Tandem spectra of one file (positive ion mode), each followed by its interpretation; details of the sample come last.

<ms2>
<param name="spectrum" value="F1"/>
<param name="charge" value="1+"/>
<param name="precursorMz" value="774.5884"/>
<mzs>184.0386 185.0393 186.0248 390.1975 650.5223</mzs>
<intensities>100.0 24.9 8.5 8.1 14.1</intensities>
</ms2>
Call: Tentative composition C46H80NO8+. Observed at 19.8 min.
Annotated peaks: 186.0248 = C3H8NO8+; 184.0386 = C11H6NO2+

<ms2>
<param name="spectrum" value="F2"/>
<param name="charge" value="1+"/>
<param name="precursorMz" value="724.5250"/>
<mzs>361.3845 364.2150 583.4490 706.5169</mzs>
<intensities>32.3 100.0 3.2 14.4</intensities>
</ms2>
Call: Tentative composition C41H75NO7P+. Confidence 0.61. Observed at 20.0 min.
Annotated peaks: 706.5169 = C41H73NO6P+ loss of H2O; 364.2150 = C21H33O3P+•

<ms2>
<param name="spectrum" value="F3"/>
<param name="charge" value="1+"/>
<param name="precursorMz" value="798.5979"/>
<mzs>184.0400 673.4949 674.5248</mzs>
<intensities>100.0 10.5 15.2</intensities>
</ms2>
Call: Tentative composition C45H85NO8P+. Observed at 20.0 min.
Annotated peaks: 184.0400 = C11H6NO2+

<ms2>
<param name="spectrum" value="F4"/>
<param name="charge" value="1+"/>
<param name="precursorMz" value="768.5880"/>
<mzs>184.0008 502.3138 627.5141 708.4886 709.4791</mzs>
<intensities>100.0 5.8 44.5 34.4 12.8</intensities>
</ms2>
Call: Likely the lipid PC 36:2 (C44H84NO8P, [M+H-H2O]+). Confidence 0.72. Observed at 20.0 min.
Annotated peaks: 184.0008 = C3H7NO6P+

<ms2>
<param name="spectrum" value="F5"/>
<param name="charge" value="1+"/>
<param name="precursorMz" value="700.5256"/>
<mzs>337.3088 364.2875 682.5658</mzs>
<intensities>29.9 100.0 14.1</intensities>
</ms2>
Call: Tentative composition C39H75NO7P+. Likely class: Glycerophospholipids. This scan alone may not settle the call. Confidence 0.89. Observed at 20.3 min.
Annotated peaks: 337.3088 = C22H41O2+

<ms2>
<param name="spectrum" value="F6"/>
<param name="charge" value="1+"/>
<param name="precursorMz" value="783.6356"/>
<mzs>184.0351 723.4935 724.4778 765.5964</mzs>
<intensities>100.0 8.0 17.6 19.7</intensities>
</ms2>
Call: Composition C45H88N2O6P+; not identified further. This scan alone may not settle the call. Observed at 20.5 min.

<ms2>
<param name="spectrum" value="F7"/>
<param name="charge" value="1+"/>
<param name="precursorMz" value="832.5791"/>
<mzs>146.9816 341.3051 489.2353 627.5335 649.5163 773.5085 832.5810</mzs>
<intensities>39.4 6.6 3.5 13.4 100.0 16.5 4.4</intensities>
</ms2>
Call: A weak lead: PC 38:4, C46H84NO8P, [M+Na]+. Confidence 0.50. Observed at 20.5 min.
Annotated peaks: 832.5810 = C46H84NNaO8P+ (precursor); 773.5085 = C43H75NaO8P+ loss of C3H9N; 341.3051 = C21H41O3+; 146.9816 = C2H5NaO4P+

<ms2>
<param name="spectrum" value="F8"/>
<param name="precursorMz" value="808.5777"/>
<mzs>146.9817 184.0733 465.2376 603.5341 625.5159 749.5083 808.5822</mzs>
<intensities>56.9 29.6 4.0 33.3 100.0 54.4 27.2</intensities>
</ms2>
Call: Tentative composition C44H84NNaO8P+. Likely class: Glycerophospholipids. Confidence 0.64. Observed at 20.9 min.
Annotated peaks: 808.5822 = C44H84NNaO8P+ (precursor); 749.5083 = C41H75NaO8P+ loss of C3H9N; 465.2376 = C23H39NaO6P+; 146.9817 = C2H5NaO4P+

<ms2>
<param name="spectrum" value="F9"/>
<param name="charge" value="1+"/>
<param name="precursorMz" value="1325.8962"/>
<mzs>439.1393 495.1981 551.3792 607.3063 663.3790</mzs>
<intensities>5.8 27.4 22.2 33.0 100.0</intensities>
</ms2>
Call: Tentative composition C84H127O8P2+. This ion alone may not settle the call. Some main peaks are unassigned, so the spectrum may be mixed. Observed at 21.0 min.

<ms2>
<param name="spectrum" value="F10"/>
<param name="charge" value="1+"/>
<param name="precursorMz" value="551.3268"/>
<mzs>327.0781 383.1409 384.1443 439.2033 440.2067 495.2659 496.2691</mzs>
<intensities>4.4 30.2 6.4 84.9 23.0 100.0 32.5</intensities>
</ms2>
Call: Likely formula C34H47O4P ([M+H]+, ion C34H48O4P+). Confidence 0.73. Observed at 21.0 min.
Annotated peaks: 495.2659 = C30H40O4P+ loss of C4H8; 439.2033 = C26H32O4P+; 383.1409 = C22H24O4P+; 327.0781 = C18H16O4P+
Candidates for C34H47O4P [M+H]+, with the chance of each: bis(2,4-ditert-butylphenyl) phenyl phosphate, CC(C)(C)c1ccc(OP(=O)(Oc2ccccc2)Oc2ccc(C(C)(C)C)cc2C(C)(C)C)c(C(C)(C)C)c1 (28%); CC(C)(C)c1ccc(OP(=O)(Oc2ccc(C(C)(C)C)cc2)Oc2ccc(C(C)(C)C)cc2C(C)(C)C)cc1 (in silico) (3%); none of these (69%)

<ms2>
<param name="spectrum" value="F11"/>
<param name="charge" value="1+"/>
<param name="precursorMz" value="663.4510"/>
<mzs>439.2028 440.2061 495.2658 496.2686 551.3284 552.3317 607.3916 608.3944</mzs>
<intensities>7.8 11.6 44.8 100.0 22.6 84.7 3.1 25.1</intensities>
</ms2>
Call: [M+H]+ of C42H63O4P, probably Tris(2,4-di-tert-butylphenyl)phosphate, CC(C)(C)c1ccc(OP(=O)(Oc2ccc(C(C)(C)C)cc2C(C)(C)C)Oc2ccc(C(C)(C)C)cc2C(C)(C)C)c(C(C)(C)C)c1. Observed at 21.0 min.

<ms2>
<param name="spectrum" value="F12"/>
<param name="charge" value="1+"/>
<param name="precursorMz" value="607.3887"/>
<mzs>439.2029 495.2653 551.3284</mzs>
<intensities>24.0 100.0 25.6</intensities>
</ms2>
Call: Likely formula C38H55O4P ([M+H]+, ion C38H56O4P+). Likely class: Organic phosphoric acids and derivatives. Confidence 0.88. Observed at 21.1 min.
Annotated peaks: 551.3284 = C34H48O4P+ loss of C4H8; 495.2653 = C30H40O4P+; 439.2029 = C26H32O4P+
Candidates for C38H55O4P [M+H]+, with the chance of each: CC(C)(C)c1ccc(OP(=O)(Oc2ccc(C(C)(C)C)cc2C(C)(C)C)Oc2ccc(C(C)(C)C)cc2C(C)(C)C)cc1 (in silico) (16%); (2-tert-butylphenyl) bis(2,4-ditert-butylphenyl) phosphate, CC(C)(C)c1ccc(OP(=O)(Oc2ccccc2C(C)(C)C)Oc2ccc(C(C)(C)C)cc2C(C)(C)C)c(C(C)(C)C)c1 (4%); none of these (80%)

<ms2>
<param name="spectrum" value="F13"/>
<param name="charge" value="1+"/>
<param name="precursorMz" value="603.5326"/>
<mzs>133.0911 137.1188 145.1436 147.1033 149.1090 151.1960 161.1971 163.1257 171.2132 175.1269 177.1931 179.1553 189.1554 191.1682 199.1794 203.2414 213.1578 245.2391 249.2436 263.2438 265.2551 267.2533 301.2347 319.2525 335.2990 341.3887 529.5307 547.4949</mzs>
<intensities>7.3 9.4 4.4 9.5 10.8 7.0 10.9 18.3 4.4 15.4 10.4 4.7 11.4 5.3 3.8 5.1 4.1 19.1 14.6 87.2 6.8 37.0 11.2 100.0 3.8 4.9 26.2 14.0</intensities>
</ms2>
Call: Tentative composition C39H71O4+. This scan alone may not settle the call. Some main peaks are unassigned, so the spectrum may be mixed. Observed at 21.1 min.

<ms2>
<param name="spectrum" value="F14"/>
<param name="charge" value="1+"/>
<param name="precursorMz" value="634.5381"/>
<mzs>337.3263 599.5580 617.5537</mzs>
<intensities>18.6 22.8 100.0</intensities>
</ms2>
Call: Tentative composition C39H72NO5+. Some main peaks are unassigned, so the spectrum may be mixed. Observed at 21.2 min.

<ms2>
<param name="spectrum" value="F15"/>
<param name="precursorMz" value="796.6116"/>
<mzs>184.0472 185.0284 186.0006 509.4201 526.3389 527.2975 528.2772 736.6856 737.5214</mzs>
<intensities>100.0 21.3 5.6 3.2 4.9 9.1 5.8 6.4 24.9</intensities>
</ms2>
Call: Tentative composition C46H85NO7P+. What was isolated is the M+2 isotope of that ion. Observed at 21.3 min.

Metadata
Sample origin: Homo sapiens
Material: plasma
Extract: modified Folch chloroform/methanol
Method: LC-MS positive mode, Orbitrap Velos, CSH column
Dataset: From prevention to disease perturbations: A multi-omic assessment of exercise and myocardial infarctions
